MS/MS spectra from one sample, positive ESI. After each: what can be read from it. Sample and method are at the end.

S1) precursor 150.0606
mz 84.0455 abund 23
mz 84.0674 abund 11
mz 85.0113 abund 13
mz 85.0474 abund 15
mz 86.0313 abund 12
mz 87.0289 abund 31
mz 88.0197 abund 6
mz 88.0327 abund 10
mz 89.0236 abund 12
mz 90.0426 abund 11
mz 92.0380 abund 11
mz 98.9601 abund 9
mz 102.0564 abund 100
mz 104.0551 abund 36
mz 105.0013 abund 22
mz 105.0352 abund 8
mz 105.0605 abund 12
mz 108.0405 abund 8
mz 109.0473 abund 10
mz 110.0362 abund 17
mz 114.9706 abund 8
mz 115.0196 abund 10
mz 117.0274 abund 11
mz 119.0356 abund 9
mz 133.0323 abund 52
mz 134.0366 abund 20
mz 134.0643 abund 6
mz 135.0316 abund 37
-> Precursor loses CH2O2 to 104.0551, CH4S to 102.0564. Formula: undetermined. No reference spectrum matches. It comes off at 23 s.

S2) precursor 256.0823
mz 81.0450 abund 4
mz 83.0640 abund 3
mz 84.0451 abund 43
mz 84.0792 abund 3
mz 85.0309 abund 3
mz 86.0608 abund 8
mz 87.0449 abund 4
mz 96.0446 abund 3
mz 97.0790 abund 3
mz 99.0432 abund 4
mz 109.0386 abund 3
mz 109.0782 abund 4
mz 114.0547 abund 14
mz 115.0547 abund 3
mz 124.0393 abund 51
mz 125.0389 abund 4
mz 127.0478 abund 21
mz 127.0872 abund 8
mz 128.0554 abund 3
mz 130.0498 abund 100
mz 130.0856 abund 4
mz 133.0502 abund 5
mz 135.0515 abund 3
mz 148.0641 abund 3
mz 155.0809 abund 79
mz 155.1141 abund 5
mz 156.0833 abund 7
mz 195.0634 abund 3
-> Tentatively ribosylnicotinic acid, O=C([O-])c1ccc[n+](C2OC(CO)C(O)C2O)c1 (C11H13NO6, [M+H]+). It comes off at 24 s.
Peak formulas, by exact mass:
- 84.0451 = C4H6NO+
- 86.0608 = C4H8NO+
- 114.0547 = C5H8NO2+
- 124.0393 = C6H6NO2+
- 130.0498 = C5H8NO3+
- 133.0502 = C5H9O4+
Chance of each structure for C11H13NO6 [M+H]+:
- ribosylnicotinic acid, O=C([O-])c1ccc[n+](C2OC(CO)C(O)C2O)c1 (67%)
- something else (33%)

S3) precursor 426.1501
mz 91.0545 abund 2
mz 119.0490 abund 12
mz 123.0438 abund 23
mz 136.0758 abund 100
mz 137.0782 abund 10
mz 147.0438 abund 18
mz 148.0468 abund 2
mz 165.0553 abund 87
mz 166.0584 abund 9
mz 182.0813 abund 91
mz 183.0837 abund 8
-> Ranked ion formulas (unconfirmed): C18H24N3O9+, score 0.23. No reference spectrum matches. It comes off at 35 s.

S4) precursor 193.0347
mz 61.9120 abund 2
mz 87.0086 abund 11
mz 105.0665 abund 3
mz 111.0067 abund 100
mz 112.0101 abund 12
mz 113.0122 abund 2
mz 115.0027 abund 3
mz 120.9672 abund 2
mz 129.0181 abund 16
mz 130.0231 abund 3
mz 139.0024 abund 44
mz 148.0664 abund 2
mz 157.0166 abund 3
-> Likely Citric acid, O=C(O)CC(O)(CC(=O)O)C(=O)O (C6H8O7, [M+H]+). Class: Carboxylic acids and derivatives. It comes off at 26 s.
Peak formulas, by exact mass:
- 87.0086 = C3H3O3+
- 111.0067 = C5H3O3+ (loss of CH6O4)
- 129.0181 = C5H5O4+ (loss of CH2O2 + H2O)
Chance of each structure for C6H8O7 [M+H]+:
- Citric acid, O=C(O)CC(O)(CC(=O)O)C(=O)O (84%)
- something else (16%)

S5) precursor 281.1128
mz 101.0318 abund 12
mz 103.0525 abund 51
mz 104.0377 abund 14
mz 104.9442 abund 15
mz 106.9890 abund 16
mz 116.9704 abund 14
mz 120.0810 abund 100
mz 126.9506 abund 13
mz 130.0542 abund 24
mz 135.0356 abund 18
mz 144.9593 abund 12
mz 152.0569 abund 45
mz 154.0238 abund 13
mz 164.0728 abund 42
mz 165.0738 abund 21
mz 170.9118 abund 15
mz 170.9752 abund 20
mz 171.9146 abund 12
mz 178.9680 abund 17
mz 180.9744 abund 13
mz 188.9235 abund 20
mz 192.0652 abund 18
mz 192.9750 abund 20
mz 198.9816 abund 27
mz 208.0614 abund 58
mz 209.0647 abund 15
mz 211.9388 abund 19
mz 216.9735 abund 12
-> Tentative composition C13H17N2O5+. Some main peaks are unassigned, so the spectrum may be mixed. It comes off at 94 s.

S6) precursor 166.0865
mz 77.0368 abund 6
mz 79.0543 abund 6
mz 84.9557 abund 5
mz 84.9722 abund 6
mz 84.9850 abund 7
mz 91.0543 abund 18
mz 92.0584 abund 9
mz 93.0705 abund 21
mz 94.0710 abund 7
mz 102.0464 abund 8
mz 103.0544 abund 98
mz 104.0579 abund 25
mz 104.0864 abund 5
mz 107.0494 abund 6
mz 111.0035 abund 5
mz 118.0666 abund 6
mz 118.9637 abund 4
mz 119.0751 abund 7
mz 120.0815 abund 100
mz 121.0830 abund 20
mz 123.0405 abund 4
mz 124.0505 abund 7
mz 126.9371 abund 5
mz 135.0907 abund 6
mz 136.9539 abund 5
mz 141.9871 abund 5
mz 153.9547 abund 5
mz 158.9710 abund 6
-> Likely Phenylalanine, NC(Cc1ccccc1)C(=O)O (C9H11NO2, [M+H]+). A better scan would help confirm this. It comes off at 94 s.
Peak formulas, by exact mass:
- 79.0543 = C6H7+ from *c1ccccc1
- 91.0543 = C7H7+ benzyl/tropylium
- 93.0705 = C7H9+ from *Cc1ccccc1
- 103.0544 = C8H7+ (loss of CH5NO2)
- 107.0494 = C7H7O+ (loss of C2H5NO)
- 120.0815 = C8H10N+ phenylalanine immonium
Chance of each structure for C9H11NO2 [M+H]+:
- Phenylalanine, NC(Cc1ccccc1)C(=O)O (74%)
- 2-amino-2-cyclohepta-2,4,6-trien-1-ylacetic acid, NC(C(=O)O)C1C=CC=CC=C1 (6%)
- something else (20%)

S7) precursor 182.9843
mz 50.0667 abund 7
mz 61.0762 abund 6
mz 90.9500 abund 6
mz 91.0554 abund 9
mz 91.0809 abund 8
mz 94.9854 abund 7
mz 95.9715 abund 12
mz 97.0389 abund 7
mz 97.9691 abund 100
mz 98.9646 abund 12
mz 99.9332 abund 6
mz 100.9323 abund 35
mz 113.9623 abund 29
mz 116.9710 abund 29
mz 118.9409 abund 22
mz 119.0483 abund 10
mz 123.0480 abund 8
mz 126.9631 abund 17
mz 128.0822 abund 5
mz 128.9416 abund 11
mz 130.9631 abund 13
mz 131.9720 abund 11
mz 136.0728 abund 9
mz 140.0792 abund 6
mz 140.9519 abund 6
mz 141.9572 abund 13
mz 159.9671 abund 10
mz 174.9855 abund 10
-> Likely inorganic or metal-containing ion. It comes off at 53 s.

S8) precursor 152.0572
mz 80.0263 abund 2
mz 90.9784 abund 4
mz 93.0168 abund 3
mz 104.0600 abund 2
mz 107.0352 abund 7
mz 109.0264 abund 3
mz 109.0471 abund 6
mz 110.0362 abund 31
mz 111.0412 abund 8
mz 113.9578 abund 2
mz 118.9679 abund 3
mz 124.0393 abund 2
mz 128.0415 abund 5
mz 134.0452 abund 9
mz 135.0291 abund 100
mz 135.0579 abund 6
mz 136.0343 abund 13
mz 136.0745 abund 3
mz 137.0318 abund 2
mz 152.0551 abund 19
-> Ion formula C5H6N5O+; adduct and structure open. Class: Imidazopyrimidines. A better scan would help confirm this. It comes off at 78 s.
Peak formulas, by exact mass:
- 107.0352 = C4H3N4+ (loss of CH3NO)
- 110.0362 = C4H4N3O+ (loss of CH2N2)
- 134.0452 = C5H4N5+ (loss of H2O)
- 135.0291 = C5H3N4O+ (loss of NH3)
- 152.0551 = C5H6N5O+ precursor

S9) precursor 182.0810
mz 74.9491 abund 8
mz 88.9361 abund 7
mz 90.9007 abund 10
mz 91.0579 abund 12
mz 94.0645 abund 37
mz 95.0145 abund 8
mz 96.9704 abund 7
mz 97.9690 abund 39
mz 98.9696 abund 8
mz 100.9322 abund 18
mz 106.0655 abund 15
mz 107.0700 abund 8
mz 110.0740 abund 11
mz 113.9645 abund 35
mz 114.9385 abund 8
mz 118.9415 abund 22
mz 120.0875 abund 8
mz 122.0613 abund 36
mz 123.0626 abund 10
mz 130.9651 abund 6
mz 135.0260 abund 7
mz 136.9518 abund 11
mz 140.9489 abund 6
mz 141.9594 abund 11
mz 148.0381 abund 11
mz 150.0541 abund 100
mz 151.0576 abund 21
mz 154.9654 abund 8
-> Likely formula C9H11NO3 ([M+H]+, ion C9H12NO3+). It comes off at 71 s.
Peak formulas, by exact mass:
- 94.0645 = C6H8N+ (loss of C3H4O3)
- 106.0655 = C7H8N+ (loss of C2H4O3)
- 122.0613 = C7H8NO+ (loss of C2H4O2)
- 148.0381 = C8H6NO2+ (loss of CH6O)
- 150.0541 = C8H8NO2+ (loss of CH4O)

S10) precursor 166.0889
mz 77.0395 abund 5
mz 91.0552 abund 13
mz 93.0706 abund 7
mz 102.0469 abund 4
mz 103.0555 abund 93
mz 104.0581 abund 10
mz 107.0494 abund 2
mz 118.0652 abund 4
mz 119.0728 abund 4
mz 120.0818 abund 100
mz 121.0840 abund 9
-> By mass alone: 120.0818 C8H10N+, 103.0555 C8H7+, 93.0706 C7H9+, 91.0552 C7H7+, 77.0395 C6H5+. Formula: undetermined. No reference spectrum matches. It comes off at 72 s.

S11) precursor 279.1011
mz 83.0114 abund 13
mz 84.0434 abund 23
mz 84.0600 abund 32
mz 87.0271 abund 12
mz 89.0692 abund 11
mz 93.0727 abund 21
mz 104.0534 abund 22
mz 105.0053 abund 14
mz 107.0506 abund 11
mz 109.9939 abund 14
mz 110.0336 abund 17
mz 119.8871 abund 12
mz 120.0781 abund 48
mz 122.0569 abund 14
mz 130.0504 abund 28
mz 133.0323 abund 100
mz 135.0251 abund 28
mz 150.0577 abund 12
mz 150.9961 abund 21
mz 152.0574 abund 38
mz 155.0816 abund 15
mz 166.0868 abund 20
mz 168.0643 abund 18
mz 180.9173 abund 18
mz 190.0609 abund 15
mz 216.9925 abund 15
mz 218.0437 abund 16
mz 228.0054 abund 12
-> Likely gamma-Glutamylmethionine, CSCCC(NC(=O)CCC(N)C(=O)O)C(=O)O or a close isomer (C10H18N2O5S, [M+H]+). Class: Carboxylic acids and derivatives. A better scan would help confirm this. It comes off at 81 s.
Peak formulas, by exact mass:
- 84.0434 = C4H6NO+
- 87.0271 = C4H7S+
- 104.0534 = C4H10NS+
- 109.9939 = C4H2N2S+•
- 130.0504 = C5H8NO3+
- 133.0323 = C5H9O2S+
- 135.0251 = C8H7S+
- 150.0577 = C5H12NO2S+
- 152.0574 = C7H8N2O2+•
- 155.0816 = C7H11N2O2+
- 166.0868 = C9H12NO2+
- 168.0643 = C8H10NO3+
Chance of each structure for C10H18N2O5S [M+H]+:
- gamma-Glutamylmethionine, CSCCC(NC(=O)CCC(N)C(=O)O)C(=O)O (38%)
- something else (62%)

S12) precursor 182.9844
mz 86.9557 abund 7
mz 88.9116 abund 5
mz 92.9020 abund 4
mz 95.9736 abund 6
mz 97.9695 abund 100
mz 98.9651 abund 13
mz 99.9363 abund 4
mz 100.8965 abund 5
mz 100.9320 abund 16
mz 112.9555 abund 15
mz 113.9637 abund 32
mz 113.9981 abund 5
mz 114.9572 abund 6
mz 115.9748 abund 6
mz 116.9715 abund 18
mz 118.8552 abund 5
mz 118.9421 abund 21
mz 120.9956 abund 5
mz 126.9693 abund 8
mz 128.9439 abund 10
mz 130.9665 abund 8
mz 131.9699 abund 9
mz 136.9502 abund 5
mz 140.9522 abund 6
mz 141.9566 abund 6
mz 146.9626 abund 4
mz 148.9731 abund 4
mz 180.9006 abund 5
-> Likely inorganic or metal-containing ion. It comes off at 1 s.

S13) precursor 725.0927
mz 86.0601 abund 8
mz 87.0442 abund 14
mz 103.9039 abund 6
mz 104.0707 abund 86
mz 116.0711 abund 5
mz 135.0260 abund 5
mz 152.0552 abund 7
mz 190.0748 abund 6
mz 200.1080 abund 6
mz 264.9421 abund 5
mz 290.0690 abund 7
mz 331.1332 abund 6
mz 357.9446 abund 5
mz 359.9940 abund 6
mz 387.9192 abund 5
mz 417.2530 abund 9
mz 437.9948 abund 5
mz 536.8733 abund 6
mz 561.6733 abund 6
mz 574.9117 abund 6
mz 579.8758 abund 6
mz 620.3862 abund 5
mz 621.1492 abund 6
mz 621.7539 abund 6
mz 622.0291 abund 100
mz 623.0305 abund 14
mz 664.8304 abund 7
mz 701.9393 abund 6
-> By mass alone: 116.0711 C5H10NO2+, 104.0707 C4H10NO2+, 87.0442 C4H7O2+, 86.0601 C4H8NO+. Formula: undetermined. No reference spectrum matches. It comes off at 46 s.

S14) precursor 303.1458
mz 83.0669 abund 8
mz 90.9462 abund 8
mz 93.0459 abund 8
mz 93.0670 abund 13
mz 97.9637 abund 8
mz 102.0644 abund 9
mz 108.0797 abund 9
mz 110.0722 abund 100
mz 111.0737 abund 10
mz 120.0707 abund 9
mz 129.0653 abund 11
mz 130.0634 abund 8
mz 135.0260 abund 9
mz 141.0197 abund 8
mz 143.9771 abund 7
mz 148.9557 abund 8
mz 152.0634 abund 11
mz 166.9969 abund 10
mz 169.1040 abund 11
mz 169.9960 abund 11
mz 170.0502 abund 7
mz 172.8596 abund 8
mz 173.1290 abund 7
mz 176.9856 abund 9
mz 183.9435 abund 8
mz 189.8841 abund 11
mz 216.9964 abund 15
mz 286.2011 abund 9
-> Ranked ion formulas (unconfirmed): C13H24N2O4P+, score 0.32; C15H19N4O3+, score 0.13. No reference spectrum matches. It comes off at 57 s.

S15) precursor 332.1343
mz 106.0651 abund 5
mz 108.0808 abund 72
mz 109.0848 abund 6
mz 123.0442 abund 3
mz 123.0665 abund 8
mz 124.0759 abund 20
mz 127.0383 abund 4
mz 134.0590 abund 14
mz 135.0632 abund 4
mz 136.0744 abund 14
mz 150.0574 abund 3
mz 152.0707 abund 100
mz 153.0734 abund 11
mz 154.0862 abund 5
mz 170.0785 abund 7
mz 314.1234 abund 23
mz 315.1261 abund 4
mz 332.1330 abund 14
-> [M+H]+ of C14H21NO8; a weak lead is Pyridoxine + O-Hex, Cc1ncc(COC2OC(CO)C(O)C(O)C2O)c(CO)c1O or something close to it. Class: Pyridines and derivatives. It comes off at 34 s.
Peak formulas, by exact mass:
- 106.0651 = C7H8N+
- 108.0808 = C7H10N+
- 123.0665 = C4H11O4+
- 124.0759 = C7H10NO+
- 134.0590 = C8H8NO+
- 152.0707 = C8H10NO2+
- 154.0862 = C8H12NO2+
- 314.1234 = C14H20NO7+ (loss of H2O)
- 332.1330 = C14H22NO8+ precursor
Chance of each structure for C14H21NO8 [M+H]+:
- Pyridoxine + O-Hex, Cc1ncc(COC2OC(CO)C(O)C(O)C2O)c(CO)c1O (24%)
- Cc1ncc(COCC2OC(O)C(O)C(O)C2O)c(CO)c1O (6%)
- Cc1ncc(COC2(CO)OC(CO)C(O)C2O)c(CO)c1O (4%)
- something else (66%)

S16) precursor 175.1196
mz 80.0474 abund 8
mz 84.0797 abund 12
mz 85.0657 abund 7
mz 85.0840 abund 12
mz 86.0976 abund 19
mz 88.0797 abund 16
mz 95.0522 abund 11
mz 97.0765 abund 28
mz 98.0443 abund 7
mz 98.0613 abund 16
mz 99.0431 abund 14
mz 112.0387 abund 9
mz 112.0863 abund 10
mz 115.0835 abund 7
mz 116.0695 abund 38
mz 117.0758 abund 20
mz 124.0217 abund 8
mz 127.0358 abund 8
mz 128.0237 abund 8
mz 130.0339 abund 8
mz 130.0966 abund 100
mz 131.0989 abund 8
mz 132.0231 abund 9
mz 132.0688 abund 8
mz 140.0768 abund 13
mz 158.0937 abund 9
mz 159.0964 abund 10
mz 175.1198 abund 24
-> [M+H]+ of C6H14N4O2; a weak lead is Arginine, NC(N)=NCCCC(N)C(=O)O or something close to it. Class: Carboxylic acids and derivatives. A better scan would help confirm this. It comes off at 17 s.
Peak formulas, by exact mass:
- 84.0797 = C5H10N+ (loss of CH5N3O2)
- 86.0976 = C5H12N+ (loss of CH3N3O2)
- 97.0765 = C5H9N2+ (loss of CH6N2O2)
- 98.0613 = C5H8NO+ (loss of CH7N3O)
- 112.0863 = C5H10N3+ (loss of CH5NO2)
- 130.0966 = C5H12N3O+ (loss of CH3NO)
- 158.0937 = C6H12N3O2+ (loss of NH3)
- 175.1198 = C6H15N4O2+ precursor
Chance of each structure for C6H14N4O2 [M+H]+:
- Arginine, NC(N)=NCCCC(N)C(=O)O (39%)
- something else (61%)

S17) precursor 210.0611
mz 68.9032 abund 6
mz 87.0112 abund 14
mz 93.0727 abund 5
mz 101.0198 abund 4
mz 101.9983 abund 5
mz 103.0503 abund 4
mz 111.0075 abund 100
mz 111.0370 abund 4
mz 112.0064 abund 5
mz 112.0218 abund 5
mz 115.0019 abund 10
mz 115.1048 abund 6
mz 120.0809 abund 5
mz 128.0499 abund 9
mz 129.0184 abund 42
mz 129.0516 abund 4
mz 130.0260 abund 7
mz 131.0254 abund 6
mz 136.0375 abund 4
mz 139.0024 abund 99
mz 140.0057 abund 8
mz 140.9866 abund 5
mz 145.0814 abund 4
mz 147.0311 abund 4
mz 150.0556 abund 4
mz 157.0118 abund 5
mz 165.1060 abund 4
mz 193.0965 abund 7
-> Likely Citric acid, O=C(O)CC(O)(CC(=O)O)C(=O)O (C6H8O7, [M+NH4]+). Class: Carboxylic acids and derivatives. It comes off at 28 s.
Peak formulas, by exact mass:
- 111.0075 = C5H3O3+ (loss of CH9NO4)
- 115.0019 = C4H3O4+ (loss of C2H9NO3)
- 129.0184 = C5H5O4+ (loss of CH7NO3)
Chance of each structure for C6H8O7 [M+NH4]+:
- Citric acid, O=C(O)CC(O)(CC(=O)O)C(=O)O (76%)
- something else (24%)

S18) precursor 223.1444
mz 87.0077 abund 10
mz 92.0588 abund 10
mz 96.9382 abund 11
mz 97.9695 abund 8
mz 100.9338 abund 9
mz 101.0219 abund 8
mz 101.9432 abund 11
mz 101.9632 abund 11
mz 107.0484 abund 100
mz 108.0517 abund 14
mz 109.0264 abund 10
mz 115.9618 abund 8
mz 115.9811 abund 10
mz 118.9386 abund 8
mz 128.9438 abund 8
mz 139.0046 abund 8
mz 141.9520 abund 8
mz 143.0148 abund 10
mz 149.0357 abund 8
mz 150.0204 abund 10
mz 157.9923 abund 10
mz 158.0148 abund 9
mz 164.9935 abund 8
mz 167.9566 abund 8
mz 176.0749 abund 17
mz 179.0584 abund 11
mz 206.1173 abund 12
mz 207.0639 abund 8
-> Tentative composition C12H19N2O2+. It comes off at 91 s.
Peak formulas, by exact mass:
- 107.0484 = C7H7O+
- 206.1173 = C12H16NO2+ (loss of NH3)

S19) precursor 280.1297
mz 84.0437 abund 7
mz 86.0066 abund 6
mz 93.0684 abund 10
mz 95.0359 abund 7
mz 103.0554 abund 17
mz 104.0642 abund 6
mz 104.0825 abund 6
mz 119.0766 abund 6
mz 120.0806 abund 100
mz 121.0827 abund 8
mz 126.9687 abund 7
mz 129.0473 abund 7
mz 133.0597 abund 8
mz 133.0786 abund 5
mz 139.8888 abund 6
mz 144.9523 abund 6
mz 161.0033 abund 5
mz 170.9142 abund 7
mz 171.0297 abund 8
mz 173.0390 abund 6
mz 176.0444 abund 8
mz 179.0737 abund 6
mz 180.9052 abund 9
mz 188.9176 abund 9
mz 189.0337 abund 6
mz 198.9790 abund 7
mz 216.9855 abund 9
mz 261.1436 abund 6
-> Likely formula C13H17N3O4 ([M+H]+, ion C13H18N3O4+). A better scan would help confirm this. It comes off at 60 s.
Peak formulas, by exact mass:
- 84.0437 = C4H6NO+
- 103.0554 = C8H7+
- 104.0825 = C3H10N3O+
- 120.0806 = C8H10N+
- 133.0597 = C4H9N2O3+
- 176.0444 = C8H6N3O2+
Chance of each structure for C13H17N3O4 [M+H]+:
- Phe-Asn, NC(=O)CC(NC(=O)C(N)Cc1ccccc1)C(=O)O (14%)
- Phe-Gly-Gly, NC(Cc1ccccc1)C(=O)NCC(=O)NCC(=O)O (5%)
- something else (81%)

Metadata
Organism or sample type: Solanum tuberosum
Instrument: maXis Impact
Run details: material: potato tuber; method: C18 reversed-phase, positive polarity, maXis Impact; flesh color: White; treatment: raw (unprocessed); strain: Atlantic
Title: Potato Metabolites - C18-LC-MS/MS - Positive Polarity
Keywords: Potato metabolites
Accession: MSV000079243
